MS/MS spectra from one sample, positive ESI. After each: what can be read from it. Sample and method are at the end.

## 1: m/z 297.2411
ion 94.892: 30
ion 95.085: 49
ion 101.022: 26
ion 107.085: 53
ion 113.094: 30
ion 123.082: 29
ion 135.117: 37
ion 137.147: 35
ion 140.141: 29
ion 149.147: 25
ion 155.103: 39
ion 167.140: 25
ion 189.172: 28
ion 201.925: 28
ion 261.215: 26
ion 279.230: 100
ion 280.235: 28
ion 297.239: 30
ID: Tentative composition C18H33O3+. Some main peaks are unassigned, so the spectrum may be mixed. Eluted at 301 s.

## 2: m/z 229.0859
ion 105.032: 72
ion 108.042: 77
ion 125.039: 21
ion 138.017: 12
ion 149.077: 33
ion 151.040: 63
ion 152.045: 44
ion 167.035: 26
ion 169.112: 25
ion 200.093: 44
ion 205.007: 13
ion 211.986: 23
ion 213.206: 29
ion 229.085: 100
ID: Ion C14H13O3+, likely [M+H]+ of C14H12O3; structure open. Some main peaks are unassigned, so the spectrum may be mixed. Eluted at 303 s.

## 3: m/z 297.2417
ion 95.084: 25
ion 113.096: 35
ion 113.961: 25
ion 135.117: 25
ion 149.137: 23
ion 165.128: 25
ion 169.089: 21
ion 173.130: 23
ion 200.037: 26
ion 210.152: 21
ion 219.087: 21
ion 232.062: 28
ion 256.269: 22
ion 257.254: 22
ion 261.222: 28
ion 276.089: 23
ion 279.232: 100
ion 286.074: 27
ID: Tentative composition C18H33O3+. Some main peaks are unassigned, so the spectrum may be mixed. Eluted at 304 s.

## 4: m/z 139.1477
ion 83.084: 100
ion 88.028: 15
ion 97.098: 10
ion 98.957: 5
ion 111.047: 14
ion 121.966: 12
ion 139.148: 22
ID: Tentative composition C10H19+. Confidence 0.82. Eluted at 305 s.
Assigned peaks: 83.084: C6H11+ (C4H8 lost); 139.148: precursor

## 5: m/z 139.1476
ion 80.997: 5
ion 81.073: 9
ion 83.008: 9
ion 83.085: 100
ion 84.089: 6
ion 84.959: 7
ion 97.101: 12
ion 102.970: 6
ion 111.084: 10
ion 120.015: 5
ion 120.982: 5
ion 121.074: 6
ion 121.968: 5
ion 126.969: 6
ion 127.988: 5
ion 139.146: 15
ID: The ion is C10H19+. This scan alone may not settle the call. Confidence 0.98. Eluted at 309 s.
Assigned peaks: 83.085: C6H11+ (C4H8 lost); 97.101: C7H13+ (C3H6 lost); 139.146: precursor
Ranked candidates for C10H20O [M+H-H2O]+: 2,7-dimethyloct-6-en-2-ol, CC(C)=CCCCC(C)(C)O 8%; 1,2,4,4-tetramethylcyclohexan-1-ol, CC1CC(C)(C)CCC1(C)O 4%; Menthol(-), CC1CCC(C(C)C)C(O)C1 3%; none of these 85%

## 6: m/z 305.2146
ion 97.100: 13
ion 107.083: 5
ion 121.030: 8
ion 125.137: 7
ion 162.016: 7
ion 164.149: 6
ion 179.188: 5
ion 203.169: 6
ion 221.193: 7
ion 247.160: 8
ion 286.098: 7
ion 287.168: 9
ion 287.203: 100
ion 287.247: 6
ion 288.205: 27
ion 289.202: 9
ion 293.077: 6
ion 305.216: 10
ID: Tentative composition C16H33O3S+. Confidence 0.54. Eluted at 313 s.
Assigned peaks: 97.100: C7H13+; 287.203: C16H31O2S+ (H2O lost); 305.216: precursor

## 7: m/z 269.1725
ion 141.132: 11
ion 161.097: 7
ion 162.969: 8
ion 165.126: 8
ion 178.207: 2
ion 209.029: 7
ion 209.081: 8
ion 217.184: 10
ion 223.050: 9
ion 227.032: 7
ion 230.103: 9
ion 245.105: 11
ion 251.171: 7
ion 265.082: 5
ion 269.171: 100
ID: The ion is C13H26NaO4+. This ion alone may not settle the call. Eluted at 315 s.

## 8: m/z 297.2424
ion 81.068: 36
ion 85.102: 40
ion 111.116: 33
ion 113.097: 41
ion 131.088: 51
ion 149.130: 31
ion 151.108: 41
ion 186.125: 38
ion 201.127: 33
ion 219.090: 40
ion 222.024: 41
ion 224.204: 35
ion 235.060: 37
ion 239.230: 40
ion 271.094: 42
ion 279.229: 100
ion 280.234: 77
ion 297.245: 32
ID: Tentative composition C18H33O3+. Some main peaks are unassigned, so the spectrum may be mixed. Eluted at 317 s.

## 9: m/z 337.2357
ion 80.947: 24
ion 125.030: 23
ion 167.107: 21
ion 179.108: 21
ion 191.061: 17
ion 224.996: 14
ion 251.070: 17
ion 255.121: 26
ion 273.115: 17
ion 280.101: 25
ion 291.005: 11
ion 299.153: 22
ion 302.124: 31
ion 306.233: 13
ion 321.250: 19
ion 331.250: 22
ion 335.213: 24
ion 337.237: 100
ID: Tentative composition C18H34NaO4+. This ion alone may not settle the call. Some main peaks are unassigned, so the spectrum may be mixed. Eluted at 318 s.

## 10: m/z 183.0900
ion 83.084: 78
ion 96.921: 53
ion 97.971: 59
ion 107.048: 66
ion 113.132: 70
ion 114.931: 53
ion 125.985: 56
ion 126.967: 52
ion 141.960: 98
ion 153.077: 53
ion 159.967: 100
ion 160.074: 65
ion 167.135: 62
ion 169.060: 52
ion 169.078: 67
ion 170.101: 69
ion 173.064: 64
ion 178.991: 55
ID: No annotation. Eluted at 321 s.

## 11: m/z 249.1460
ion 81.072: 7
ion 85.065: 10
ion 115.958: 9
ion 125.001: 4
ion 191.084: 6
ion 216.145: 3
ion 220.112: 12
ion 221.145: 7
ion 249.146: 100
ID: The ion is C13H22NaO3+. This ion alone may not settle the call. Eluted at 324 s.

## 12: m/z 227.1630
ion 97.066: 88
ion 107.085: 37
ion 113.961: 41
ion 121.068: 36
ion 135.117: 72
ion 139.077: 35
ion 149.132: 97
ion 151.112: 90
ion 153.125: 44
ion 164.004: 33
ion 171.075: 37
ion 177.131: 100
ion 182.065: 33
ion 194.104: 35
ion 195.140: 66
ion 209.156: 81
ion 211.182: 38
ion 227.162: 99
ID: Tentative composition C13H23O3+. Some main peaks are unassigned, so the spectrum may be mixed. Eluted at 325 s.

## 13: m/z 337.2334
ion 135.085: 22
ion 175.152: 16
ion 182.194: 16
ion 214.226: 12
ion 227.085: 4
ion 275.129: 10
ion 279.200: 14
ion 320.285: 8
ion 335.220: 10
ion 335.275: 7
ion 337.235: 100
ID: Tentative composition C18H34NaO4+. This ion alone may not settle the call. Eluted at 325 s.

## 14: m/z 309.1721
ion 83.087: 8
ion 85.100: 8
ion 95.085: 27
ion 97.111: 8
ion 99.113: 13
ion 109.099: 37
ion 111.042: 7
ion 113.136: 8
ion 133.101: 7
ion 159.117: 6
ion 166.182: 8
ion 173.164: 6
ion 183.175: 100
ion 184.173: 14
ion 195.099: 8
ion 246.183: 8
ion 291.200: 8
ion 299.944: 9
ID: Tentative composition C17H25O5+. This spectrum alone may not be enough to confirm it. Eluted at 326 s.

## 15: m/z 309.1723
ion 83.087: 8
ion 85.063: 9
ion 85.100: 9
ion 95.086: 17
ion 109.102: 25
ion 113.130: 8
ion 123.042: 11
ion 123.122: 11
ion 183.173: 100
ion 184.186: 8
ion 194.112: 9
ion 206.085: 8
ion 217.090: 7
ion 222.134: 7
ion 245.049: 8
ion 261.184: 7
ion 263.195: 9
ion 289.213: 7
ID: Fragments with one fitting formula: 109.102 C8H13+, 95.086 C7H11+, 85.100 C6H13+, 83.087 C6H11+. Formula candidates: C14H29O5S+ 0.09. Eluted at 328 s.

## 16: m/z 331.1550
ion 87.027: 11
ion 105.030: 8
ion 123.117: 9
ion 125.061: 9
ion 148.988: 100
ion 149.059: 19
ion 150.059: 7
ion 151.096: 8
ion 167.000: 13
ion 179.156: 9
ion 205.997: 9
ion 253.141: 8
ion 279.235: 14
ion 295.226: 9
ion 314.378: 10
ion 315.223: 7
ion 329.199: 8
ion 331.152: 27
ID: Fragments with one fitting formula: 123.117 C9H15+. Eluted at 329 s.

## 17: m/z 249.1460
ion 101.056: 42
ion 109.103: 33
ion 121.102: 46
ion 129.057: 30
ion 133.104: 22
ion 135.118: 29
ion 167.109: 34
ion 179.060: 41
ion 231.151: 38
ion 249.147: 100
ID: Tentative composition C13H22NaO3+. This ion alone may not settle the call. Eluted at 332 s.

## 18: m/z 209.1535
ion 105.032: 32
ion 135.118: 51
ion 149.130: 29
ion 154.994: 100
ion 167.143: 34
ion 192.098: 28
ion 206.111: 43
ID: The ion is C13H21O2+. This scan alone may not settle the call. Some main peaks are unassigned, so the spectrum may be mixed. Eluted at 333 s.

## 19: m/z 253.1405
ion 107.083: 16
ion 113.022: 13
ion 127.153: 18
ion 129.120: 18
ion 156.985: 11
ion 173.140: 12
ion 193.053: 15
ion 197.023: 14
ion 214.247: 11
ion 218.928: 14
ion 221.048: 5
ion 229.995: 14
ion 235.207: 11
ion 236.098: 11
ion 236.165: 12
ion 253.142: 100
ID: Tentative composition C12H22NaO4+. This ion alone may not settle the call. Some main peaks are unassigned, so the spectrum may be mixed. Eluted at 333 s.

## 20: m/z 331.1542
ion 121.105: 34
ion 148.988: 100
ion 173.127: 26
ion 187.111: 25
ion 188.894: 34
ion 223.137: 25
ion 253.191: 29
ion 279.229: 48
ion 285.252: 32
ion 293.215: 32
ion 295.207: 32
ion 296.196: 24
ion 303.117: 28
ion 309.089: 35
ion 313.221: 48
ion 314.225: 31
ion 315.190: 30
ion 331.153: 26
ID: No annotation. Eluted at 334 s.

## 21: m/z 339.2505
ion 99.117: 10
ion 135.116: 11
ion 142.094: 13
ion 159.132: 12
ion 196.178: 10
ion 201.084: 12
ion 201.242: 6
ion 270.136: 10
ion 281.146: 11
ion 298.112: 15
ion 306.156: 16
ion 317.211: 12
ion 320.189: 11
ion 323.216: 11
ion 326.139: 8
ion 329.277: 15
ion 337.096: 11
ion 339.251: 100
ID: Tentative composition C18H36NaO4+. This ion alone may not settle the call. Eluted at 339 s.

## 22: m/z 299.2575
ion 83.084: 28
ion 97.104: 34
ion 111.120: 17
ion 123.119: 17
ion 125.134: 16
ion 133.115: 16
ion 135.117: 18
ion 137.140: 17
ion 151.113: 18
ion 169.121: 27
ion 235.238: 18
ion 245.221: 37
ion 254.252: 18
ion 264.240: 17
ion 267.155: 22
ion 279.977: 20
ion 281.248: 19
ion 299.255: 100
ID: Tentative composition C18H35O3+. Some main peaks are unassigned, so the spectrum may be mixed. Eluted at 340 s.

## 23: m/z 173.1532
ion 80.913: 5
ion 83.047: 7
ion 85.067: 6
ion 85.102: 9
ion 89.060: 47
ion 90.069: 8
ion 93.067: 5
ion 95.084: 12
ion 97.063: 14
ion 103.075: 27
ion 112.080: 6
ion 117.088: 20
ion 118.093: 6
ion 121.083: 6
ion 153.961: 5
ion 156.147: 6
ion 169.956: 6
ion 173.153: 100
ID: The ion is C10H21O2+. This scan alone may not settle the call. Eluted at 341 s.

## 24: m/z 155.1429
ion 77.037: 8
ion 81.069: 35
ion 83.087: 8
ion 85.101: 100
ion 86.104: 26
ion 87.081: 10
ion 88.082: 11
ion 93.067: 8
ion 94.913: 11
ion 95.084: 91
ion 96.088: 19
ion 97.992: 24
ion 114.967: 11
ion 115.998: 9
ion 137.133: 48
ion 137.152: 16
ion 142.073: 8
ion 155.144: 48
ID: Ion C10H19O+, likely [M+H]+ of C10H18O; structure open. This scan alone may not settle the call. Confidence 0.73. Eluted at 343 s.
Assigned peaks: 81.069: C6H9+ (C4H10O lost); 85.101: C6H13+ (C4H6O lost); 87.081: C5H11O+ (C5H8 lost); 95.084: C7H11+ (C3H8O lost); 137.133: C10H17+ (H2O lost); 155.144: precursor
Ranked candidates for C10H18O [M+H]+: Eucalyptol, CC12CCC(CC1)C(C)(C)O2 24%; menthone, CC1CCC(C(C)C)C(=O)C1 4%; beta-Terpineol, C=C(C)C1CCC(C)(O)CC1 3%; none of these 69%

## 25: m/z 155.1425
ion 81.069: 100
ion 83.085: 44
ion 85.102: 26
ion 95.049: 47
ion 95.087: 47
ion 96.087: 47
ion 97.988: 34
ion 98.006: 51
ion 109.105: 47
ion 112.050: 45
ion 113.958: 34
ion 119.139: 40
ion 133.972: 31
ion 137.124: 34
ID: Ion C10H19O+, likely [M+H]+ of C10H18O; structure open. Some main peaks are unassigned, so the spectrum may be mixed. Eluted at 345 s.

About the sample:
Source given for the study: Homo sapiens
Instrument: maXis
This injection: method: UPLC-Q-TOF maXis positive mode; material: personal beauty product
Dataset: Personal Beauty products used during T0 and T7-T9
